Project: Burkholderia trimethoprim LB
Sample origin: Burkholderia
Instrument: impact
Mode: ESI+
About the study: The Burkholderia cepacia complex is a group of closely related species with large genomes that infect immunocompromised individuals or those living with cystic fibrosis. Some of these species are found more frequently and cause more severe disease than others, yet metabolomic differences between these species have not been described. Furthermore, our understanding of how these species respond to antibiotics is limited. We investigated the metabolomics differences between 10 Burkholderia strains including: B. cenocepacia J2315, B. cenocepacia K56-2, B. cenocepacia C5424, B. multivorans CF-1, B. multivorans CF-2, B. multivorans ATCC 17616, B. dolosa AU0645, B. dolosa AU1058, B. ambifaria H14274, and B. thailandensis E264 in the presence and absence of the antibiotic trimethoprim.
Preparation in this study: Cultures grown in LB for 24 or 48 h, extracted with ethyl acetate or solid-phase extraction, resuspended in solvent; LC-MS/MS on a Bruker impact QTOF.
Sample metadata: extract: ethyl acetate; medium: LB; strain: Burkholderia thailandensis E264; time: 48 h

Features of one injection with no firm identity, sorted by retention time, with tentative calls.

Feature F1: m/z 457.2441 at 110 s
261.123=100 = C14H17N2O3+ (C10H16N2O2 lost), 197.129=34 = C10H17N2O2+, 262.127=16, 136.076=15 = C8H10NO+, 70.066=7 = C4H8N+, 107.049=7 = C7H7O+,
155.081=5 = C7H11N2O2+, 198.130=4, 233.128=3
[M+H]+ of C24H32N4O5; a weak lead is Mabetailiamide, CC(C)C1NC(=O)C2CCCN2C(=O)C(Cc2ccc(O)cc2)NC(=O)C2CCCN2C1=O or something close to it. Confidence 0.60.
Possible structures for C24H32N4O5 [M+H]+ (probability): 0.60 Mabetailiamide, CC(C)C1NC(=O)C2CCCN2C(=O)C(Cc2ccc(O)cc2)NC(=O)C2CCCN2C1=O; 0.40 not listed

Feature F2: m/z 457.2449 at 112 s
261.123=100 = C14H17N2O3+ (C10H16N2O2 lost), 197.128=30 = C10H17N2O2+, 136.076=14 = C8H10NO+, 262.125=13, 155.082=6 = C7H11N2O2+, 70.065=6 = C4H8N+,
107.049=5 = C7H7O+, 198.130=4, 233.129=3, 263.127=2
[M+H]+ of C24H32N4O5; a weak lead is Mabetailiamide, CC(C)C1NC(=O)C2CCCN2C(=O)C(Cc2ccc(O)cc2)NC(=O)C2CCCN2C1=O or something close to it. Confidence 0.60.
Possible structures for C24H32N4O5 [M+H]+ (probability): 0.60 Mabetailiamide, CC(C)C1NC(=O)C2CCCN2C(=O)C(Cc2ccc(O)cc2)NC(=O)C2CCCN2C1=O; 0.40 not listed

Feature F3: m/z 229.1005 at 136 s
181.097=100 = C9H13N2O2+ (CH4S lost), 125.071=37 = C6H9N2O+ (C4H8OS lost), 182.099=10, 229.100=10 = precursor, 70.065=8 = C4H8N+ (C6H9NO2S lost), 153.102=6 = C8H13N2O+ (C2H4OS lost),
84.046=3
[M+H]+ of C10H16N2O2S; a weak lead is cyclo(methionylpropyl), CSCCC1NC(=O)C2CCCN2C1=O or something close to it. Confidence 0.60.
Possible structures for C10H16N2O2S [M+H]+ (probability): 0.60 cyclo(methionylpropyl), CSCCC1NC(=O)C2CCCN2C1=O; 0.40 not listed

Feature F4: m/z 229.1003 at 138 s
181.097=100 = C9H13N2O2+ (CH4S lost), 125.071=32 = C6H9N2O+ (C4H8OS lost), 182.101=11, 229.101=10 = precursor, 153.103=6 = C8H13N2O+ (C2H4OS lost), 84.045=5 = C4H6NO+ (C6H11NOS lost),
70.066=5 = C4H8N+ (C6H9NO2S lost)
[M+H]+ of C10H16N2O2S; a weak lead is cyclo(methionylpropyl), CSCCC1NC(=O)C2CCCN2C1=O or something close to it. Confidence 0.60.
Possible structures for C10H16N2O2S [M+H]+ (probability): 0.60 cyclo(methionylpropyl), CSCCC1NC(=O)C2CCCN2C1=O; 0.40 not listed

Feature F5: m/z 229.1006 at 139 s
181.097=100 = C9H13N2O2+ (CH4S lost), 125.071=37 = C6H9N2O+ (C4H8OS lost), 229.101=12 = precursor, 182.101=9, 153.101=7 = C8H13N2O+ (C2H4OS lost), 70.066=5 = C4H8N+ (C6H9NO2S lost),
84.044=5 = C4H6NO+ (C6H11NOS lost)
[M+H]+ of C10H16N2O2S; a weak lead is cyclo(methionylpropyl), CSCCC1NC(=O)C2CCCN2C1=O or something close to it. Confidence 0.60.
Possible structures for C10H16N2O2S [M+H]+ (probability): 0.60 cyclo(methionylpropyl), CSCCC1NC(=O)C2CCCN2C1=O; 0.40 not listed

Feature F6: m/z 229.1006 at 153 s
181.097=100 = C9H13N2O2+ (CH4S lost), 125.071=32 = C6H9N2O+ (C4H8OS lost), 229.100=14 = precursor, 70.066=9 = C4H8N+ (C6H9NO2S lost), 182.100=8, 153.102=6 = C8H13N2O+ (C2H4OS lost),
84.045=4 = C4H6NO+ (C6H11NOS lost), 126.073=3
[M+H]+ of C10H16N2O2S; a weak lead is cyclo(methionylpropyl), CSCCC1NC(=O)C2CCCN2C1=O or something close to it. Confidence 0.60.
Possible structures for C10H16N2O2S [M+H]+ (probability): 0.60 cyclo(methionylpropyl), CSCCC1NC(=O)C2CCCN2C1=O; 0.40 not listed

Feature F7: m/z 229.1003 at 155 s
181.097=100 = C9H13N2O2+ (CH4S lost), 125.071=38 = C6H9N2O+ (C4H8OS lost), 229.101=11 = precursor, 182.100=10, 70.066=7 = C4H8N+ (C6H9NO2S lost), 153.103=5 = C8H13N2O+ (C2H4OS lost),
84.044=4 = C4H6NO+ (C6H11NOS lost), 98.060=2
[M+H]+ of C10H16N2O2S; a weak lead is cyclo(methionylpropyl), CSCCC1NC(=O)C2CCCN2C1=O or something close to it. Confidence 0.60.
Possible structures for C10H16N2O2S [M+H]+ (probability): 0.60 cyclo(methionylpropyl), CSCCC1NC(=O)C2CCCN2C1=O; 0.40 not listed

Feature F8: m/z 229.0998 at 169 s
181.097=100 = C9H13N2O2+ (CH4S lost), 125.071=33 = C6H9N2O+ (C4H8OS lost), 182.100=10, 229.100=8 = precursor, 153.102=6 = C8H13N2O+ (C2H4OS lost), 70.066=5 = C4H8N+ (C6H9NO2S lost),
84.044=5 = C4H6NO+ (C6H11NOS lost), 126.073=3
[M+H]+ of C10H16N2O2S; a weak lead is cyclo(methionylpropyl), CSCCC1NC(=O)C2CCCN2C1=O or something close to it. Confidence 0.60.
Possible structures for C10H16N2O2S [M+H]+ (probability): 0.60 cyclo(methionylpropyl), CSCCC1NC(=O)C2CCCN2C1=O; 0.40 not listed

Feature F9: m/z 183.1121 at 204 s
155.118=100 = C8H15N2O+ (CO lost), 127.123=42 = C7H15N2+ (C2O2 lost), 183.113=23 = precursor, 86.096=12 = C5H12N+ (C4H3NO2 lost), 112.063=10, 99.055=10 = C4H7N2O+ (C5H8O lost),
98.096=9 = C6H12N+ (C3H3NO2 lost), 156.121=9, 115.055=8, 138.128=4, 100.112=3
Ion C9H15N2O2+, likely [M+H]+ of C9H14N2O2; structure open. Confidence 0.79.
Possible structures for C9H14N2O2 [M+H]+ (probability): 0.25 Cyclo(dehydroala-Leu), C=C1NC(=O)C(CC(C)C)NC1=O; 0.04 Brevibactin B, CC=C1NC(=O)C(C(C)C)NC1=O; 0.71 not listed

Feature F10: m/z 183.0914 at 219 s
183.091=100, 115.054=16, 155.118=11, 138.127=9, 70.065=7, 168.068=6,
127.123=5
Ion C12H11N2+, likely [M+H]+ of C12H10N2; structure open.

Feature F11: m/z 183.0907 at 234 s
183.091=100 = precursor, 115.054=21 = C9H7+ (C3H4N2 lost), 91.054=8 = C7H7+ (C5H4N2 lost), 164.015=5, 168.066=5, 142.065=5 = C10H8N+ (C2H3N lost),
151.045=3, 138.127=3, 70.065=3
Likely Harman, Cc1nccc2c1[nH]c1ccccc12 (C12H10N2, [M+H]+). Confidence 0.87.
Possible structures for C12H10N2 [M+H]+ (probability): 0.87 Harman, Cc1nccc2c1[nH]c1ccccc12; 0.13 not listed

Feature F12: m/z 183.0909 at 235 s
183.091=100 = precursor, 115.054=21 = C9H7+ (C3H4N2 lost), 91.054=10 = C7H7+ (C5H4N2 lost), 168.068=6, 142.064=4 = C10H8N+ (C2H3N lost), 164.016=4,
151.046=3, 138.057=3, 160.051=2
Likely Harman, Cc1nccc2c1[nH]c1ccccc12 (C12H10N2, [M+H]+). Likely class: Harmala alkaloids. Confidence 0.90.
Possible structures for C12H10N2 [M+H]+ (probability): 0.90 Harman, Cc1nccc2c1[nH]c1ccccc12; 0.10 not listed

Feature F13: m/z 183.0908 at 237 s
183.091=100 = precursor, 115.053=19 = C9H7+ (C3H4N2 lost), 91.055=9 = C7H7+ (C5H4N2 lost), 142.065=4 = C10H8N+ (C2H3N lost), 168.068=4, 164.016=4,
138.127=3, 151.046=2
Likely Harman, Cc1nccc2c1[nH]c1ccccc12 (C12H10N2, [M+H]+). Confidence 0.88.
Possible structures for C12H10N2 [M+H]+ (probability): 0.88 Harman, Cc1nccc2c1[nH]c1ccccc12; 0.12 not listed

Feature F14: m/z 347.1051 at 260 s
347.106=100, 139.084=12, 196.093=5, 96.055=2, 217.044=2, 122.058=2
Ranked ion formulas (unconfirmed): C11H20N2NaO9+ (score 0.25, explains 100%).

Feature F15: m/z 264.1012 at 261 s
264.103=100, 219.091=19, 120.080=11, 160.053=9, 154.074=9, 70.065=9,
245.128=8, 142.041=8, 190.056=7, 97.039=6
Ion formula probably C17H14NO2+. A better scan would help confirm this.

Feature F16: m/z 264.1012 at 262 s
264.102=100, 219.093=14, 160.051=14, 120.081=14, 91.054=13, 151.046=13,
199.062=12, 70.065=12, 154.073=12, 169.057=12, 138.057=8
Ion formula probably C17H14NO2+. A better scan would help confirm this.
